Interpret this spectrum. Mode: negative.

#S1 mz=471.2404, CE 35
471.2406:999 precursor
96.9597:176 HO4S-
113.0241:8 C5H5O3-
What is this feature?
C24H39O7S-; most likely C24H40O7S as [M-H]-. No structure assigned. Class: Steroids and steroid derivatives. Estimated probability 0.84. Observed at 8.4 min.
Structure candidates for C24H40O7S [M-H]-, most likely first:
- Ursodeoxycholic acid 3-sulfate, CC(CCC(=O)O)C1CCC2C3C(O)CC4CC(OS(=O)(=O)O)CCC4(C)C3CCC12C (0.08)
- CC(CCCOS(=O)(=O)O)C1CCCC2C1C(O)CC1C2C(O)CC2CC(=O)CCC21C (0.06)
- Chenodeoxycholic acid sulfate, CC(CCC(=O)O)C1CCC2C3C(OS(=O)(=O)O)CC4CC(O)CCC4(C)C3CCC12C (0.04)
- 3-Ketopetromyzonol sulfate, CC(CCCOS(=O)(=O)O)C1CCC2C3C(O)CC4CC(=O)CCC4(C)C3CC(O)C12C (0.04)
- CC(CCC(=O)O)C1CCC2C3CCC4CC(O)(OS(=O)(=O)O)CCC4(C)C3CCC12C (0.04)
- other (0.74)

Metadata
MS platform: Thermo Orbitrap Exploris 480
Run type: pooled QC
Run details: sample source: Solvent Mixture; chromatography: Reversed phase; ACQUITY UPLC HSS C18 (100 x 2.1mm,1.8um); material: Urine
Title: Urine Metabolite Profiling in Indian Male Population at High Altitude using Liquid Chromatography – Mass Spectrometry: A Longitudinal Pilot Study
